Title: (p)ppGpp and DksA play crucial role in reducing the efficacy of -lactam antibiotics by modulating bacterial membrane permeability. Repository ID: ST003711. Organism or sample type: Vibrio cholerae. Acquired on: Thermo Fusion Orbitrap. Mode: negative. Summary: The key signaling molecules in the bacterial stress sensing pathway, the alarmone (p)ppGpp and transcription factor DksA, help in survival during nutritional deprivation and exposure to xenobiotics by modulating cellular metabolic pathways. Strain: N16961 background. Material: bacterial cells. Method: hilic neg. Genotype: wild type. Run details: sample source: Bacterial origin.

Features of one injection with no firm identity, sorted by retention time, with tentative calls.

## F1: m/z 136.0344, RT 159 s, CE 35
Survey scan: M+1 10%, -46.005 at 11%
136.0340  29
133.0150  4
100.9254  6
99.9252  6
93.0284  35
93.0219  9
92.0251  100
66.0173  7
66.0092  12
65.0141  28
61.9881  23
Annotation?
Ion formula C5H3N4O-; adduct and structure open. Likely class: Imidazopyrimidines. What was isolated is the M+1 isotope of that ion.

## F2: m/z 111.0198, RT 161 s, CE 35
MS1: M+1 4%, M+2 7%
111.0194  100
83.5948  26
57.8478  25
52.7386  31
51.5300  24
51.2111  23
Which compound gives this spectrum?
Ion formula C4H3N2O2-; adduct and structure open. A better scan would help confirm this. Much of the strong signal is not assigned to this ion.

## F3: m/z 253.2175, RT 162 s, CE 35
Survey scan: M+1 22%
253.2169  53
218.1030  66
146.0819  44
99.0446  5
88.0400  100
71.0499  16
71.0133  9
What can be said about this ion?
Ion formula C16H29O2-; adduct and structure open. Much of the strong signal is not assigned to this ion.

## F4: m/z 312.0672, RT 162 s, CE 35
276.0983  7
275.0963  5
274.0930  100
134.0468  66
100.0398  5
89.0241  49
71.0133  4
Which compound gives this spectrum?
C11H17ClNO7-; most likely C11H17NO7 as [M+Cl]-. No structure assigned. What was isolated is the M+2 isotope of that ion. The spectrum may be mixed.

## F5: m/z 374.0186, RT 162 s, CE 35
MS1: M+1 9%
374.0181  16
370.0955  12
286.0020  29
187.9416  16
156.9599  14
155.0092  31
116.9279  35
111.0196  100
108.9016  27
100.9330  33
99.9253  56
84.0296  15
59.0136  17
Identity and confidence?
Reads as inorganic or metal-containing ion. A better scan would help confirm this.

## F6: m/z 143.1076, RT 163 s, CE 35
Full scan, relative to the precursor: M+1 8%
143.1073  43 [precursor]
59.0135  100 [C2H3O2- (loss of C6H12)]
Which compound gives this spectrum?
C8H15O2-; most likely C8H16O2 as [M-H]-. No structure assigned. A better scan would help confirm this.
Possible structures for C8H16O2 [M-H]- (probability): Hexyl acetate, CCCCCCOC(C)=O, p=22%; other, p=78%

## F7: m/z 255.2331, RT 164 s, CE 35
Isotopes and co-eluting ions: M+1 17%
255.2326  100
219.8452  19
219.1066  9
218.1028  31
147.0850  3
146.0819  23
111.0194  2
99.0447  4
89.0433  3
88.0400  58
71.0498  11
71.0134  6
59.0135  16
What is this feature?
C16H31O2-; most likely C16H32O2 as [M-H]-. No structure assigned. Much of the strong signal is not assigned to this ion.

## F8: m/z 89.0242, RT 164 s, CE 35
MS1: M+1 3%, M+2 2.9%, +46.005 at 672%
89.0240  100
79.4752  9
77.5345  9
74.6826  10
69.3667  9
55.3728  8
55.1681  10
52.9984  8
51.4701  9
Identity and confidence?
Ion formula C3H5O3-; adduct and structure open. A better scan would help confirm this.

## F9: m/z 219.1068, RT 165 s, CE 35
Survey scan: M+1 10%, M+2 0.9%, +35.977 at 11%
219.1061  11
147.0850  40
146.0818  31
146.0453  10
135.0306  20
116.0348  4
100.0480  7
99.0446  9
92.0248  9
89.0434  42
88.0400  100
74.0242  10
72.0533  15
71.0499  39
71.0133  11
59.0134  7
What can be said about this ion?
[M-H]- of C9H17NO5; best candidate, uncertain: pantothenic acid, CC(C)(CO)C(O)C(=O)NCCC(=O)O. What was isolated is the M+1 isotope of that ion.

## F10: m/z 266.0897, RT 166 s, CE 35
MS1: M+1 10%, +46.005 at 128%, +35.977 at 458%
178.0328  18
157.8350  8
153.1807  10
146.0454  21 [C5H8NO4-]
139.0376  10 [C5H5N3O2-•]
134.0468  100 [C5H4N5-]
128.0348  20 [C5H6NO3-]
107.9417  9
107.0358  11 [C4H3N4-]
87.9160  10
79.0785  10
Identity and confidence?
Tentatively Adenosine, Nc1ncnc2c1ncn2C1OC(CO)C(O)C1O or a related isomer (C10H13N5O4, [M-H]-).
Possible structures for C10H13N5O4 [M-H]- (probability): Adenosine, Nc1ncnc2c1ncn2C1OC(CO)C(O)C1O, p=31%; 2-(hydroxymethyl)-5-(2-imino-1H-purin-9-yl)oxolane-3,4-diol, N=c1nc2c(c[nH]1)ncn2C1OC(CO)C(O)C1O, p=5%; Nc1ncnc2c1cnn2C1OC(CO)C(O)C1O, p=4%; other, p=60%

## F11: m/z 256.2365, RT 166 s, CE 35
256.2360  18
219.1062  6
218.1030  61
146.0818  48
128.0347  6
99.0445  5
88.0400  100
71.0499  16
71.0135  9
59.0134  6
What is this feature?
Ion formula C16H31O2-; adduct and structure open. What was isolated is the M+1 isotope of that ion. The spectrum may be mixed.

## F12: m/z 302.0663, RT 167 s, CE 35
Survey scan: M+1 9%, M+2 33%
287.9419  12
272.1623  13
258.1454  44
243.0620  17
218.1031  31
200.0562  11
169.0983  13 [C8H13N2O2-]
167.8665  12
155.0096  23 [C5H3N2O4-]
146.0816  25 [C6H12NO3-]
142.1428  13
136.0791  11
135.0303  11 [C5H3N4O-]
116.9278  30
116.0711  19 [C5H10NO2-]
115.0876  12 [C5H11N2O-]
111.0915  10 [C6H11N2-]
111.0197  96 [C4H3N2O2-]
110.0243  21 [C5H4NO2-]
101.0125  17
100.0116  42
99.0084  92 [C4H3O3-]
92.9275  18
88.0400  100 [C3H6NO2-]
74.0242  25 [C2H4NO2-]
Identity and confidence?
[M+Cl]- of C10H13N5O4; best candidate, uncertain: Adenosine, Nc1ncnc2c1ncn2C1OC(CO)C(O)C1O. A better scan would help confirm this.
Possible structures for C10H13N5O4 [M+Cl]- (probability): Adenosine, Nc1ncnc2c1ncn2C1OC(CO)C(O)C1O, p=51%; Nc1nncc2c1ncn2C1OC(CO)C(O)C1O, p=3%; other, p=46%

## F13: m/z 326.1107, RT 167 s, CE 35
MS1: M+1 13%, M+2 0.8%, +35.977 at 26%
134.0468  100 [C5H4N5- deprotonated adenine]
59.0135  5 [C2H3O2-]
What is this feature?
[M+CH3COO]- of C10H13N5O4, probably Adenosine, Nc1ncnc2c1ncn2C1OC(CO)C(O)C1O. Likely class: Purine nucleosides.
Possible structures for C10H13N5O4 [M+CH3COO]- (probability): Adenosine, Nc1ncnc2c1ncn2C1OC(CO)C(O)C1O, p=72%; other, p=28%

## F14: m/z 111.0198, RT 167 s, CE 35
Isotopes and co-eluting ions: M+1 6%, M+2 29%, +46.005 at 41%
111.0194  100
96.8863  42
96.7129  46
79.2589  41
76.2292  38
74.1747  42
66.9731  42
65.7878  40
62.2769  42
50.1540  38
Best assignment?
Ion formula C4H3N2O2-; adduct and structure open. A better scan would help confirm this. Much of the strong signal is not assigned to this ion.

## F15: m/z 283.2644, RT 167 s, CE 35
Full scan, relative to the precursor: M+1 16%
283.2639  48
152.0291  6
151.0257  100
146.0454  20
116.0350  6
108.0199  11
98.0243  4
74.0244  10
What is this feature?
Best ion formula, uncertain: C18H35O2-. Much of the strong signal is not assigned to this ion.

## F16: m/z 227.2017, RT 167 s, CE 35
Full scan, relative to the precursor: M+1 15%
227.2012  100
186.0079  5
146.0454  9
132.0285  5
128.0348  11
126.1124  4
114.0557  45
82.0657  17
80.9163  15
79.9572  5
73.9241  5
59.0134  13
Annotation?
C14H27O2-; most likely C14H28O2 as [M-H]-. No structure assigned.

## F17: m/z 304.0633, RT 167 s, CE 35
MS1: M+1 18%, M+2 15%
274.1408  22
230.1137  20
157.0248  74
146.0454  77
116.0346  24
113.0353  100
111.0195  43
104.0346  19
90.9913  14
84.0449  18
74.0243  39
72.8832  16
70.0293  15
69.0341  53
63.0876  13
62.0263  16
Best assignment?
Tentatively Adenosine, Nc1ncnc2c1ncn2C1OC(CO)C(O)C1O or a related isomer (C10H13N5O4, [M+Cl]-). What was isolated is the M+2 isotope of that ion.

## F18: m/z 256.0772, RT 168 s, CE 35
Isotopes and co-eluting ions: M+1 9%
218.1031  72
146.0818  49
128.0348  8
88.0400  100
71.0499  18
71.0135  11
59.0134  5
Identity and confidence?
[M+Cl]- of C9H17NO5, probably pantothenic acid, CC(C)(CO)C(O)C(=O)NCCC(=O)O. Likely class: Organooxygen compounds. What was isolated is the M+2 isotope of that ion.

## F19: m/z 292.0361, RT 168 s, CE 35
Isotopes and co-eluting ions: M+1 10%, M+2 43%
218.1030  16
161.2036  4
146.0817  9 [C6H12NO3-]
146.0454  100 [C5H8NO4-]
144.0774  5
116.0349  33 [C4H6NO3-]
104.0348  6 [C3H6NO3-]
98.0241  16 [C4H4NO2-]
88.0399  19 [C3H6NO2-]
87.0543  4
84.0452  23 [C4H6NO-]
74.0244  49 [C2H4NO2-]
73.0401  7
72.0450  10 [C3H6NO-]
What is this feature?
Best ion formula, uncertain: C7H16ClNO7P-. Another ion of the same compound would help confirm this.
